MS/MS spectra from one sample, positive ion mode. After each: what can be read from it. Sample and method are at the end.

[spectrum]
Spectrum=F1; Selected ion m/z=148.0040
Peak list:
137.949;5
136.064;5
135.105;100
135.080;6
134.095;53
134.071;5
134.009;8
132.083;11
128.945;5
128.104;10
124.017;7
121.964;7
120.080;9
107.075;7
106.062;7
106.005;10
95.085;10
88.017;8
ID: Best ion formula, uncertain: C2H7NNaO3S+. Much of the strong signal is not assigned to this ion. tR 5.4 min.

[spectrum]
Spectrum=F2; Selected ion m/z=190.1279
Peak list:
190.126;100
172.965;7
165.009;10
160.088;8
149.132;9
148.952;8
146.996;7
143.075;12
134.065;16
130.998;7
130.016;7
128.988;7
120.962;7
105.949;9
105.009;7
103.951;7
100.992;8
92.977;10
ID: Best ion formula, uncertain: C9H20NOS+. This scan alone may not settle the call. tR 5.4 min.

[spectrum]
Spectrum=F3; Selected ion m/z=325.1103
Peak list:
323.207;6
297.124;6
280.939;7
267.276;6
267.016;8
251.994;7
248.958;6
219.039;6
214.912;7
206.084;12
205.089;6
204.088;100 C9H18NS2+
173.123;6
172.118;15
130.069;9 C6H12NS+
128.141;10
120.007;6
116.053;7 C5H10NS+
ID: C12H25N2O2S3+; most likely C12H24N2O2S3 as [M+H]+. No structure assigned. This scan alone may not settle the call. tR 6.0 min.
Ranked candidates for C12H24N2O2S3 [M+H]+: 17% CCCCN(CCCC)C(=S)SSCC(N)C(=O)O (in silico) | 83% none of these

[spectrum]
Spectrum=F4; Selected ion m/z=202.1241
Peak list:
202.122;89 C13H16NO+ (precursor)
200.093;11
178.973;11
175.095;16
174.090;100 C11H12NO+ (C2H4 lost)
173.085;8
159.012;8
158.962;17
157.008;9
156.971;13
155.071;11
145.089;10
130.971;9
128.954;14
128.061;17
114.956;9
112.076;9 C6H10NO+ (C7H6 lost)
111.113;9
ID: Best ion formula, uncertain: C13H16NO+. tR 3.8 min.

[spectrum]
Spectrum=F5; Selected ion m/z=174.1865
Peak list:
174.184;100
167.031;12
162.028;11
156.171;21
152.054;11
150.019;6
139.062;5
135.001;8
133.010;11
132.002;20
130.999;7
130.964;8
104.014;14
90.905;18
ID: Best ion formula, uncertain: C10H24NO+. This scan alone may not settle the call. tR 4.4 min.

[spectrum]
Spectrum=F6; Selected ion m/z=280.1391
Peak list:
280.136;100 C15H22NO2S+ (precursor)
257.049;9
255.997;8
233.073;8
229.104;8
219.109;8
203.982;9
193.064;8
191.078;8
166.074;10
165.073;69 C10H13S+
146.072;17
137.042;13 C8H9S+
131.046;12
129.975;8
128.107;15 C7H14NO+
117.093;9
117.070;36 C9H9+
ID: Likely 2-Methyl-4'-(methylthio)-2-morpholinopropiophenone, CSc1ccc(C(=O)C(C)(C)N2CCOCC2)cc1 (C15H21NO2S, [M+H]+). tR 4.4 min.
Ranked candidates for C15H21NO2S [M+H]+: 85% 2-Methyl-4'-(methylthio)-2-morpholinopropiophenone, CSc1ccc(C(=O)C(C)(C)N2CCOCC2)cc1 | 15% none of these

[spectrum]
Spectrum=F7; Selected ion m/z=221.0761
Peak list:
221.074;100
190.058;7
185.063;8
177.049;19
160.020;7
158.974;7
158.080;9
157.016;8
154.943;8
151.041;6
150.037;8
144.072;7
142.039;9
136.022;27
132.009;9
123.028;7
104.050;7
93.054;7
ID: The ion is C11H13N2OS+. This scan alone may not settle the call. tR 5.2 min.

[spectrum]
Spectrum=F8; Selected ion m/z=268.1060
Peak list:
268.106;18 C10H14N5O4+ (precursor)
261.017;6
215.174;8
209.983;6
207.995;6
178.965;7
177.005;18
172.925;7
159.082;6
151.151;6
149.008;6
137.061;13
136.061;100 C5H6N5+
135.084;8
132.005;7
130.998;12
109.102;8
99.966;7
ID: [M+H]+ of C10H13N5O4; a weak lead is Adenosine, Nc1ncnc2c1ncn2C1OC(CO)C(O)C1O or something close to it. tR 0.4 min.
Ranked candidates for C10H13N5O4 [M+H]+: 17% Adenosine, Nc1ncnc2c1ncn2C1OC(CO)C(O)C1O | 83% none of these

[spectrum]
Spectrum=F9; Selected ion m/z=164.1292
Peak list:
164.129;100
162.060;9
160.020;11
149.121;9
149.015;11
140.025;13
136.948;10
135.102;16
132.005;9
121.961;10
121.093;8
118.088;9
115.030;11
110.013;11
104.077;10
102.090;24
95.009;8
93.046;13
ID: Best ion formula, uncertain: C7H18NO3+. tR 0.3 min.

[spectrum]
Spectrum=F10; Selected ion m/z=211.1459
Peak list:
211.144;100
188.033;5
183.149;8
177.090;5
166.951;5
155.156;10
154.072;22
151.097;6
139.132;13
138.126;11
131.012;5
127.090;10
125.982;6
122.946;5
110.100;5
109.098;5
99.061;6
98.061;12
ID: [M+H]+ of C11H18N2O2; a weak lead is Cyclo(proline-leucine), CC(C)CC1NC(=O)C2CCCN2C1=O or something close to it. tR 3.1 min.

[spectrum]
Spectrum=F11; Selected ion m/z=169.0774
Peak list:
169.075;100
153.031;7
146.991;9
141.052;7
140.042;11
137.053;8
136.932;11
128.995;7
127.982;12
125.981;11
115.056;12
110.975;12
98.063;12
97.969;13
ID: Best ion formula, uncertain: C11H9N2+. This scan alone may not settle the call. tR 3.0 min.

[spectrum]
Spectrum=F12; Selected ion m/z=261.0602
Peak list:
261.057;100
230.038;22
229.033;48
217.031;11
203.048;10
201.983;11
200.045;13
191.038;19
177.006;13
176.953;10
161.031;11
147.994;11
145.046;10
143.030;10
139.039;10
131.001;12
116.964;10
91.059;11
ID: Neutral losses: CH4O to 229.033. tR 0.3 min.

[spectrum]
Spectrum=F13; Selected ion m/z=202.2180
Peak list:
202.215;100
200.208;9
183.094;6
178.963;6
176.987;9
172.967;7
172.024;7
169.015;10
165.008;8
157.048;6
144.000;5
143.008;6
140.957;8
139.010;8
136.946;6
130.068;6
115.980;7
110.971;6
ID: Best ion formula, uncertain: C12H28NO+. This scan alone may not settle the call. tR 6.0 min.

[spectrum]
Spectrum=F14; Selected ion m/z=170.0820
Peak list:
170.080;15 C8H12NO3+ (precursor)
158.999;10
154.952;9
153.072;25
152.070;65 C8H10NO2+ (H2O lost)
151.948;12
150.052;14
135.063;25
134.946;8
134.060;100 C8H8NO+ (2 H2O lost)
128.022;8
125.964;8
115.062;9
110.973;17
106.101;9
106.065;17 C7H8N+ (CH2O2 + H2O lost)
105.965;8
97.969;8
ID: Tentatively pyridoxine, Cc1ncc(CO)c(CO)c1O (C8H11NO3, [M+H]+). tR 0.3 min.
Ranked candidates for C8H11NO3 [M+H]+: 56% pyridoxine, Cc1ncc(CO)c(CO)c1O | 6% MR93B, CC(O)C(=Cc1cocn1)CO | 38% none of these

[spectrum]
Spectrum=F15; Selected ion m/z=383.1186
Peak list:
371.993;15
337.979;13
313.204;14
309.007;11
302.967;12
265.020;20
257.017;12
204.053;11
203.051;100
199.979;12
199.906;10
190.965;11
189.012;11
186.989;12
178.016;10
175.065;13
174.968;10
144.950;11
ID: Best ion formula, uncertain: C12H24NaO12+. This scan alone may not settle the call. Much of the strong signal is not assigned to this ion. tR 0.3 min.

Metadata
Source given for the study: mixed oral bacterial isolates
Mass spectrometer: maXis
Sample: material: biofilm extract
Data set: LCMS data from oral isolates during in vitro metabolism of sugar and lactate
Tags: oral bacteria
